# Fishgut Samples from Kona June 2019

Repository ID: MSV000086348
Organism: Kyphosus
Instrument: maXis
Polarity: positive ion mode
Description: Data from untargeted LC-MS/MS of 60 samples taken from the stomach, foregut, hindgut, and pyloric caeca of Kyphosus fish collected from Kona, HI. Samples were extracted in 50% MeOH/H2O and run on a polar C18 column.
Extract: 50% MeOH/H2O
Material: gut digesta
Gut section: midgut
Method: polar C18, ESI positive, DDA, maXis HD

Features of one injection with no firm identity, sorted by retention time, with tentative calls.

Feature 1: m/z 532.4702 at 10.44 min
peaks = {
    532.470: (100, "precursor"),
    264.268: 35,
    158.964: 18,
    226.951: 12,
    90.978: 6,
    175.035: 5,
    529.457: 5,
    236.237: (4, "C16H30N+"),
    529.223: 4
}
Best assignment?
Tentatively the lipid Cer 32:1;O2 (C32H63NO3, [M+Na]+). This ion alone may not settle the call. (p = 0.65)

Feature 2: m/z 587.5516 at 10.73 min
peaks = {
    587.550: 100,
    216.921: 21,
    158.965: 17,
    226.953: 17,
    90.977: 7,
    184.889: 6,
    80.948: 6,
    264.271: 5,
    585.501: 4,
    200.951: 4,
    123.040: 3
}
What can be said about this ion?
Reads as inorganic or metal-containing ion. (p = 0.80)

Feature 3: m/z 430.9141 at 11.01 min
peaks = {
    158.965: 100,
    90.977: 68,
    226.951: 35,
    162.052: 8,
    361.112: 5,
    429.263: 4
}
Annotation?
Probably not a sample metabolite as such: salt cluster ion, C6H6O12Na7+. (p = 0.84)

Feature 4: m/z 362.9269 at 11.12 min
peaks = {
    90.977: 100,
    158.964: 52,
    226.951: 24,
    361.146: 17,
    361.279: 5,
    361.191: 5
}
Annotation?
Reads as inorganic or metal-containing ion. (p = 0.80)

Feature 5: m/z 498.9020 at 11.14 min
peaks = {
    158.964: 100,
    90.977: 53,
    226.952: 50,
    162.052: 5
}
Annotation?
Probably not a sample metabolite as such: salt cluster ion, C7H3O10F6Na6+. (p = 0.96)

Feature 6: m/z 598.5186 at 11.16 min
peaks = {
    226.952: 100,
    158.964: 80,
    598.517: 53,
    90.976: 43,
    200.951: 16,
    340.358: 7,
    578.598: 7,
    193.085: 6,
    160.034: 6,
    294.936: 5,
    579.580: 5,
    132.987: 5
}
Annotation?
Reads as inorganic or metal-containing ion. (p = 0.80)

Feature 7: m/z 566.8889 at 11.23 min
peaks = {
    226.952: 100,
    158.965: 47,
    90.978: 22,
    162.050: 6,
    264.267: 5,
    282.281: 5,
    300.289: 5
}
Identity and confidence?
Reads as inorganic or metal-containing ion. (p = 0.80)

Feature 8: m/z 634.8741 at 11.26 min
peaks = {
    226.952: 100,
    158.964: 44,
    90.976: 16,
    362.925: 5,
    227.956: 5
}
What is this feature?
Reads as inorganic or metal-containing ion. (p = 0.80)

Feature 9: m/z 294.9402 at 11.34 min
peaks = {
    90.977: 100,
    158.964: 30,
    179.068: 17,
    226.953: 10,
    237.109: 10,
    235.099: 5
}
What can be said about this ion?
Reads as inorganic or metal-containing ion. (p = 0.80)

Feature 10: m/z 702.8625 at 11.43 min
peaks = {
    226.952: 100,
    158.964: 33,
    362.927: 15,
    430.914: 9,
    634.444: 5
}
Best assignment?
Probably not a sample metabolite as such: salt cluster ion, C7H14O21P2Na9+. This scan alone may not settle the call. (p = 0.70)

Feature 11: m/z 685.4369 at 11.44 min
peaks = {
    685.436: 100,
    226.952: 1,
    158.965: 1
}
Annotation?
The ion is C42H63NaO4P+. This ion alone may not settle the call.

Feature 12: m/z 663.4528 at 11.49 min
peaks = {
    495.265: (100, "C30H40O4P+"),
    226.953: 72,
    551.329: (54, "C34H48O4P+"),
    439.204: (35, "C26H32O4P+"),
    158.964: 33,
    496.270: 29,
    552.330: 28,
    607.393: (25, "C38H56O4P+"),
    608.394: 19,
    440.206: 11,
    663.459: (11, "precursor"),
    383.142: (10, "C22H24O4P+"),
    497.274: 7,
    90.975: 6,
    392.882: 6,
    320.958: 6,
    311.298: 6,
    320.868: 5,
    294.939: 5
}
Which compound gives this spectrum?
[M+H]+ of C42H63O4P; best candidate, uncertain: Tris(2,4-di-tert-butylphenyl)phosphate, CC(C)(C)c1ccc(OP(=O)(Oc2ccc(C(C)(C)C)cc2C(C)(C)C)Oc2ccc(C(C)(C)C)cc2C(C)(C)C)c(C(C)(C)C)c1. Class: Organic phosphoric acids and derivatives. (p = 0.61).
Candidates for C42H63O4P [M+H]+, with the chance of each: Tris(2,4-di-tert-butylphenyl)phosphate, CC(C)(C)c1ccc(OP(=O)(Oc2ccc(C(C)(C)C)cc2C(C)(C)C)Oc2ccc(C(C)(C)C)cc2C(C)(C)C)c(C(C)(C)C)c1: 61%; tris(3,5-ditert-butylphenyl) phosphate, CC(C)(C)c1cc(OP(=O)(Oc2cc(C(C)(C)C)cc(C(C)(C)C)c2)Oc2cc(C(C)(C)C)cc(C(C)(C)C)c2)cc(C(C)(C)C)c1: 4%; other: 35%

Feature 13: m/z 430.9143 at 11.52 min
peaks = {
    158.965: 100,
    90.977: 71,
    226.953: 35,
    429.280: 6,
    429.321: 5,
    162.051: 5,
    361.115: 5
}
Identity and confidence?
Probably not a sample metabolite as such: salt cluster ion, C6H6O12Na7+. (p = 0.84)

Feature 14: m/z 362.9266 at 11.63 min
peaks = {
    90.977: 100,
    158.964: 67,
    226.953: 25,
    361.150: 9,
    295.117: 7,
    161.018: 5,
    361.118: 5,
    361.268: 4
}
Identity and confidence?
Reads as inorganic or metal-containing ion. (p = 0.80)

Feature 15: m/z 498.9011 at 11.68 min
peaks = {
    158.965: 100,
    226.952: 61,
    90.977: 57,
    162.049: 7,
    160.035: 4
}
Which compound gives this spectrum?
Probably not a sample metabolite as such: salt cluster ion, C7H3O10F6Na6+. (p = 0.96)
